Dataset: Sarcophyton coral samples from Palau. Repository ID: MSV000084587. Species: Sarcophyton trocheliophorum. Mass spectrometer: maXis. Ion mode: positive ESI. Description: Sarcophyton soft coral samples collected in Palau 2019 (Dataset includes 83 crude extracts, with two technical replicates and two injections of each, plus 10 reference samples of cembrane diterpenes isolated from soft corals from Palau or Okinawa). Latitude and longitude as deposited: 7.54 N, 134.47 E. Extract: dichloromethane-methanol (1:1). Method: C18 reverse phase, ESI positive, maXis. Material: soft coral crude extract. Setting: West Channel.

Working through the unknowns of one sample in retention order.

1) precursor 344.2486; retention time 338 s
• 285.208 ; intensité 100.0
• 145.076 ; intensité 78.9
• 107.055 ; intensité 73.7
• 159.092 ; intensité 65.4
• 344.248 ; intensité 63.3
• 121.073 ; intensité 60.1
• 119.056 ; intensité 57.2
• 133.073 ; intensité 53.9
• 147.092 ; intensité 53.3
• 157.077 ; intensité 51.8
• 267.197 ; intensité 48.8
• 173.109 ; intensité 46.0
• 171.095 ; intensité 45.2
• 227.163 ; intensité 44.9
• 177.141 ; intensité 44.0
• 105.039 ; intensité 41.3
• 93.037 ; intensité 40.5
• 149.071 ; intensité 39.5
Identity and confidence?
Not annotated.

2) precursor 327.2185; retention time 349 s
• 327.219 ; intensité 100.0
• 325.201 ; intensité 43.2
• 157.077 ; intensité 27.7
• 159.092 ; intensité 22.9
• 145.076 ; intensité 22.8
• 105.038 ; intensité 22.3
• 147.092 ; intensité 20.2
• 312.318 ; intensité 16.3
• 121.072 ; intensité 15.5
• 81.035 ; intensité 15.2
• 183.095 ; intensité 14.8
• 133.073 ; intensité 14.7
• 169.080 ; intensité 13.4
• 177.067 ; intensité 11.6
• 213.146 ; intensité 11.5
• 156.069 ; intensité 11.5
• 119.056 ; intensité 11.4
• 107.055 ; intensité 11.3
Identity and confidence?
Ion formula probably C19H27N4O+. This scan alone may not settle the call.

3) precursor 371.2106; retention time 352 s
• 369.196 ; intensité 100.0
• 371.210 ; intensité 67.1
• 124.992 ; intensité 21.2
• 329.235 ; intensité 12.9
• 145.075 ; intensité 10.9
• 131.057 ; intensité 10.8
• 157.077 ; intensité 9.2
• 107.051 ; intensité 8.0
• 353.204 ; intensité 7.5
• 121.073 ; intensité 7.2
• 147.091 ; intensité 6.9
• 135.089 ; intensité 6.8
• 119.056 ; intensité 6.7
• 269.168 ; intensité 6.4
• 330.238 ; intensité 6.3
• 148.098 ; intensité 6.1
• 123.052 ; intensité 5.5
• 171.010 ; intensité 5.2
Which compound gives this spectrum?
Ranked ion formulas (unconfirmed): C17H31N4O3S+ (score 0.18, explains 62%).

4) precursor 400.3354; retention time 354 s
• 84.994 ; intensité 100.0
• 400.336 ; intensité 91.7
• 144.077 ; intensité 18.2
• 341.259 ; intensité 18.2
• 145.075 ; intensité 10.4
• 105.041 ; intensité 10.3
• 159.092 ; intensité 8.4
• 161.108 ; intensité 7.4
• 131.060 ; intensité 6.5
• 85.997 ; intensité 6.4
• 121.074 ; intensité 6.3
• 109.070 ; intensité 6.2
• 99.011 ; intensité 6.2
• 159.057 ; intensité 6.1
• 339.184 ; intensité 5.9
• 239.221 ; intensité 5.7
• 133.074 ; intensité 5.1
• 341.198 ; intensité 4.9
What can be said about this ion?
Fragments with one fitting formula: 161.108 C10H13N2+, 144.077 C5H10N3O2+.

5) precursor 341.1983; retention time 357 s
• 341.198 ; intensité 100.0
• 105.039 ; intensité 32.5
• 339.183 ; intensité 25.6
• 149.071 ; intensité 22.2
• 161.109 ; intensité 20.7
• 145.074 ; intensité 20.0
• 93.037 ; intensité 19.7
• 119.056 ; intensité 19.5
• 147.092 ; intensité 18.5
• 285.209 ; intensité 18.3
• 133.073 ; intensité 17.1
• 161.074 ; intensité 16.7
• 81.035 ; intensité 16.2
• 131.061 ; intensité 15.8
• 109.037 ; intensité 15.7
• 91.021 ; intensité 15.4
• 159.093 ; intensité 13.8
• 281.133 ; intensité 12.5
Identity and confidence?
Unassigned.

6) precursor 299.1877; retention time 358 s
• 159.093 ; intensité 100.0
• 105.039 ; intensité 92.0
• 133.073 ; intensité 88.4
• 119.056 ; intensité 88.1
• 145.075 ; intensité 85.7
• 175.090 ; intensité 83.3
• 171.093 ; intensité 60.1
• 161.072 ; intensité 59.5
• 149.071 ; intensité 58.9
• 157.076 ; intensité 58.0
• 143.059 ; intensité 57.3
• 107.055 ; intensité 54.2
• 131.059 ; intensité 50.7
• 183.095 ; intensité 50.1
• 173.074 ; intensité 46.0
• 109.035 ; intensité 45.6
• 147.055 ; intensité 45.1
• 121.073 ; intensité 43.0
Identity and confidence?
No confident match or formula.

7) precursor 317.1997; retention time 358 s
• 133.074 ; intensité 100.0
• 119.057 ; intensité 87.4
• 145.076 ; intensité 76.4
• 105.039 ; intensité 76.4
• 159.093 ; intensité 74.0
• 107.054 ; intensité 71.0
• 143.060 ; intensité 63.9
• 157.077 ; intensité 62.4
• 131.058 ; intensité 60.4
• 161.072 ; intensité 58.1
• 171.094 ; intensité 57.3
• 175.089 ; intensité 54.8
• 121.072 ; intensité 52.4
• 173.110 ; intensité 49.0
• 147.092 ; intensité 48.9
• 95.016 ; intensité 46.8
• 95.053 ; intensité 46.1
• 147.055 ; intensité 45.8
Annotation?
Unknown.

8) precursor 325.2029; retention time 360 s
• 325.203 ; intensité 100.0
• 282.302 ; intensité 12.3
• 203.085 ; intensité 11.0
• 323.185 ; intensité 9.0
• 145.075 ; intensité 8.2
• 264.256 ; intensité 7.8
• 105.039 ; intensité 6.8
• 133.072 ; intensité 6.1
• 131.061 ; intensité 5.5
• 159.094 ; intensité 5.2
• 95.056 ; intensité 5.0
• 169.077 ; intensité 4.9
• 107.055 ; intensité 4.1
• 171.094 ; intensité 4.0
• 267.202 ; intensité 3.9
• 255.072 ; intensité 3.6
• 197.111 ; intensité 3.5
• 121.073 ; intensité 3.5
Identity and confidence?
Unknown.

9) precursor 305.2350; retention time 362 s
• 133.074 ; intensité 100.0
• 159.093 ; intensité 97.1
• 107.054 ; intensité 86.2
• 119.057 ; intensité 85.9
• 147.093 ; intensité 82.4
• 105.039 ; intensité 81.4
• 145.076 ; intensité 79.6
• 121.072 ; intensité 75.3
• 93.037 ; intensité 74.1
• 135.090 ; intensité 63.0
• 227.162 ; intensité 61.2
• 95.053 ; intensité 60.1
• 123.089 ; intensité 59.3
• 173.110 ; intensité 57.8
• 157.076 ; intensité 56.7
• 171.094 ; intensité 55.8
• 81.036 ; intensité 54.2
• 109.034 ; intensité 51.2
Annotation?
No confident match or formula.

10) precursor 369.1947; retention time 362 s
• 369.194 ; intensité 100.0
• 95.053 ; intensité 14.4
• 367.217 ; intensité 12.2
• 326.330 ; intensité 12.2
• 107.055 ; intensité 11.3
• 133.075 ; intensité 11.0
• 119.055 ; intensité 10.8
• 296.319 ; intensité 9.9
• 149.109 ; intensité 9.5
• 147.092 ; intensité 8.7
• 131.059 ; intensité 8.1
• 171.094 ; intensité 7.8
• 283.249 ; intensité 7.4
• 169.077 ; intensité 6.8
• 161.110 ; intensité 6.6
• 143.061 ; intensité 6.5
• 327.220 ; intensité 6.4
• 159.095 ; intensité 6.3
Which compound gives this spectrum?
Unknown.

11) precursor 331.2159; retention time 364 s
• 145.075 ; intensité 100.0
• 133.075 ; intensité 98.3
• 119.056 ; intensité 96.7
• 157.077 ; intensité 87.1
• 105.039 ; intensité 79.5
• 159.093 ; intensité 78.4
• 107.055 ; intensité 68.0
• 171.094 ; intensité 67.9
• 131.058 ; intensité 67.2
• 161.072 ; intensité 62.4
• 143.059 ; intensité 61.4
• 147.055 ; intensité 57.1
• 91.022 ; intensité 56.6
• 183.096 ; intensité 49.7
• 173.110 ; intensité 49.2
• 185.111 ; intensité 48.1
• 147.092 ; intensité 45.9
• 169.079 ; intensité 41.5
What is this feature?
Unassigned.

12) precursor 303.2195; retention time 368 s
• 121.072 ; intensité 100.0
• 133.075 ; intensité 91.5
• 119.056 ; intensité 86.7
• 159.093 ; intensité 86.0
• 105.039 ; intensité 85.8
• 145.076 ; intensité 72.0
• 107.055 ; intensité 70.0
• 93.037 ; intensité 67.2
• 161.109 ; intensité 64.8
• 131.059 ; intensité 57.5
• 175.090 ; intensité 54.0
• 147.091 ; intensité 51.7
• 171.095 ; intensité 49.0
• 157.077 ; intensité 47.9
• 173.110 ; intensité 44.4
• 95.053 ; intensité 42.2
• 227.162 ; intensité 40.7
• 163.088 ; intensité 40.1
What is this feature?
No annotation.

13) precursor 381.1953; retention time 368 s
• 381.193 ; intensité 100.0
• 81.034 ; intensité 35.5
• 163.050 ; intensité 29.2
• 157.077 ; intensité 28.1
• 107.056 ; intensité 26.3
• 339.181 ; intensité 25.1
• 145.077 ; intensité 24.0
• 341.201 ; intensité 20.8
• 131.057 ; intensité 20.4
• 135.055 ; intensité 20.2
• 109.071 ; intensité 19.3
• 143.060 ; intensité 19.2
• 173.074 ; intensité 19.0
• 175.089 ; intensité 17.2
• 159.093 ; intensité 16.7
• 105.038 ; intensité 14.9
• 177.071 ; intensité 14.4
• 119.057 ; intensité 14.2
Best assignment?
Fragments with one fitting formula: 81.034 C5H5O+.

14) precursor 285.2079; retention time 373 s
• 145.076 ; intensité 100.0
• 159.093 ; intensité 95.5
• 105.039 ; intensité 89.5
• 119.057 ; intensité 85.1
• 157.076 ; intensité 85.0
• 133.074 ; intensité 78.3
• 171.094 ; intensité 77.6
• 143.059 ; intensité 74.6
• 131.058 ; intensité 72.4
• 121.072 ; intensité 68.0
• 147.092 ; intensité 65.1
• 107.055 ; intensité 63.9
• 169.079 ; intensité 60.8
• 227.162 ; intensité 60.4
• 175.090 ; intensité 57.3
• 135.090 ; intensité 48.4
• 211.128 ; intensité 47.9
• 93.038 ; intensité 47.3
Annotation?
Unassigned.

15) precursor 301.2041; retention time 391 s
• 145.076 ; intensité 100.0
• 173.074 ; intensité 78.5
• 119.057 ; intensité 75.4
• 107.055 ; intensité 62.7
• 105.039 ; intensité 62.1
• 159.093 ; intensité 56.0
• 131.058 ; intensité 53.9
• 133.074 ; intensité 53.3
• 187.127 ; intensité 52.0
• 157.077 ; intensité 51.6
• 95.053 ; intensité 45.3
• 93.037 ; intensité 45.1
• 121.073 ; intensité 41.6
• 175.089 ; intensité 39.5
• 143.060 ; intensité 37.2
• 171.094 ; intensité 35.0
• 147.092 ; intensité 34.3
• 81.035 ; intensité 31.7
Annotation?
No confident match or formula.
